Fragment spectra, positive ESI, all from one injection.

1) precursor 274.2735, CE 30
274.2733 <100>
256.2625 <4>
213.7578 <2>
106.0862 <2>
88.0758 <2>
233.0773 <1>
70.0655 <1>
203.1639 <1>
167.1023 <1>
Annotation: Ion formula C16H36NO2+; adduct and structure open. Eluted at 27.0 min.

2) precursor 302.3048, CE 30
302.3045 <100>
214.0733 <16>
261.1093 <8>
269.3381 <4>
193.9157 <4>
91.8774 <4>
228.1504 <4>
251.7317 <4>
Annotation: Ion formula probably C18H40NO2+. Eluted at 27.0 min.

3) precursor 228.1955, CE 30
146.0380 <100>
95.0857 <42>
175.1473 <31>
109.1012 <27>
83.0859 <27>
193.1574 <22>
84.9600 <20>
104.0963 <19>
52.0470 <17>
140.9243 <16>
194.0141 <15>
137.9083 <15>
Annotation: Ion formula probably C13H26NO2+. The call may need more than this one scan. The spectrum may be mixed. Eluted at 27.0 min.

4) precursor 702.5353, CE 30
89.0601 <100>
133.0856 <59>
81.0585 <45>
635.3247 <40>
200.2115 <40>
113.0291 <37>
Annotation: Ion formula probably C35H76NO12+. Eluted at 27.1 min.

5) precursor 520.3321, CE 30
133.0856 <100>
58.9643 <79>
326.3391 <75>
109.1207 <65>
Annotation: [M+NH4]+ of C22H46O12; best candidate, uncertain: undecaethylene glycol, OCCOCCOCCOCCOCCOCCOCCOCCOCCOCCOCCO. Eluted at 27.1 min.

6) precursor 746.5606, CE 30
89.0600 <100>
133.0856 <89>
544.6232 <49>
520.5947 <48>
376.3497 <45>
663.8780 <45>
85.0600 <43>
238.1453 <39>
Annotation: Ion formula probably C37H80NO13+. Much of the strong signal is not assigned to this ion. Eluted at 27.1 min.

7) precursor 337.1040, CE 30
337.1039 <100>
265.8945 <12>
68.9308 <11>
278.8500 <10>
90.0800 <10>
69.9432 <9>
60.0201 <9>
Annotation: Ion formula probably C18H18NaO5+. Another ion of the same compound would help confirm this. Eluted at 27.1 min.

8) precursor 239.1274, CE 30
89.0600 <100> = C4H9O2+
163.0748 <49> = C10H11O2+
214.1006 <48>
59.0497 <36> = C3H7O+
105.0336 <22> = C7H5O+
133.0858 <19> = C6H13O3+
84.8676 <13>
165.9889 <11>
50.0291 <10>
117.0466 <10>
112.8964 <10>
Annotation: C13H19O4+; most likely C13H18O4 as [M+H]+. No structure assigned. The spectrum may be mixed. Eluted at 27.1 min.

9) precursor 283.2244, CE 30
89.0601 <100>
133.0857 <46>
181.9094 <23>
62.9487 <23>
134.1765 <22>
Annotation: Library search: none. No formula scored well. Fragments with one fitting formula: 133.0857 C6H13O3+, 89.0601 C4H9O2+. Often a marker: 133.0857 (polyethylene glycol unit), 89.0601 (polyethylene glycol unit); isomers are possible. The spectrum may be mixed. Eluted at 27.1 min.

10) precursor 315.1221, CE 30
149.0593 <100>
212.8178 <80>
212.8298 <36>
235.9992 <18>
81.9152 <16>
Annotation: Ion formula probably C18H19O5+. Much of the strong signal is not assigned to this ion. Eluted at 27.1 min.

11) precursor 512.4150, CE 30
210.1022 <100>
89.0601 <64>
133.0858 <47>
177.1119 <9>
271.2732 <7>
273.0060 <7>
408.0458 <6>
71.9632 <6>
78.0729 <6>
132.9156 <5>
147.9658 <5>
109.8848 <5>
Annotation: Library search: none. No formula scored well. Fragments with one fitting formula: 133.0858 C6H13O3+, 89.0601 C4H9O2+. Often a marker: 133.0858 (polyethylene glycol unit), 89.0601 (polyethylene glycol unit); isomers are possible. Eluted at 27.1 min.

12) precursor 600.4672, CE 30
89.0600 <100> = C4H9O2+
133.0856 <69> = C6H13O3+
213.0567 <57>
238.9720 <11>
226.9492 <11>
177.1114 <11> = C8H17O4+
595.3864 <10>
104.0463 <8>
Annotation: [M+NH4]+ of C30H62O10; probably Polidocanol, CCCCCCCCCCCCOCCOCCOCCOCCOCCOCCOCCOCCOCCO or a near isomer. Eluted at 27.1 min.
Candidates for C30H62O10 [M+NH4]+, with the chance of each: Polidocanol, CCCCCCCCCCCCOCCOCCOCCOCCOCCOCCOCCOCCOCCO (0.36); none of these (0.64)

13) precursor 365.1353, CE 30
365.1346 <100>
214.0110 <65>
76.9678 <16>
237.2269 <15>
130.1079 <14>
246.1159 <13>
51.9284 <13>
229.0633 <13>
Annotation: Ion formula probably C20H22NaO5+. Another ion of the same compound would help confirm this. Much of the strong signal is not assigned to this ion. Eluted at 27.1 min.

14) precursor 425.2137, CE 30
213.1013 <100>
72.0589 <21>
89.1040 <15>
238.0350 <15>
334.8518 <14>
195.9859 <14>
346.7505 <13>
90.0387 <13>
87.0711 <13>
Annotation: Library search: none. No formula scored well. The spectrum may be mixed. Eluted at 27.1 min.

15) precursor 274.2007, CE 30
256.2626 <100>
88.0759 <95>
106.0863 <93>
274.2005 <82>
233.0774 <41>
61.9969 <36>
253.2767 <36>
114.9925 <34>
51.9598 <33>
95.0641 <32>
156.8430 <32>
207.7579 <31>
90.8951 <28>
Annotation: Ion formula probably C14H28NO4+. The call may need more than this one scan. The spectrum may be mixed. Eluted at 27.1 min.

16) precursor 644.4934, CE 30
89.0600 <100> = C4H9O2+
212.7899 <52>
133.0857 <42> = C6H13O3+
212.7780 <16>
177.1120 <12> = C8H17O4+
534.1710 <9>
534.2169 <8>
65.9449 <8>
156.8273 <8>
148.8913 <7>
122.0130 <7>
Annotation: Tentatively CCCCCCCCCCCCOCCOCCOCCOCCOCCOCCOCCOCCOCCOCCO or a related isomer (C32H66O11, [M+NH4]+). Class: Organooxygen compounds. Eluted at 27.1 min.
Candidates for C32H66O11 [M+NH4]+, with the chance of each: CCCCCCCCCCCCOCCOCCOCCOCCOCCOCCOCCOCCOCCOCCO (0.63); none of these (0.37)

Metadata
Mass spectrometer: Thermo Q Exactive HF-X Orbitrap
Preparation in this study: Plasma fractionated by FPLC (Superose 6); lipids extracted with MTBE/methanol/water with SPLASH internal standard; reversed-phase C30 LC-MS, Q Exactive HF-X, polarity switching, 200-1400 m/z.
Sample: method: reversed phase C30, polarity switching; run type: pooled QC; sample source: Plasma VLDL Fraction; material: Blood (plasma); sec fraction: QC Pool
Dataset: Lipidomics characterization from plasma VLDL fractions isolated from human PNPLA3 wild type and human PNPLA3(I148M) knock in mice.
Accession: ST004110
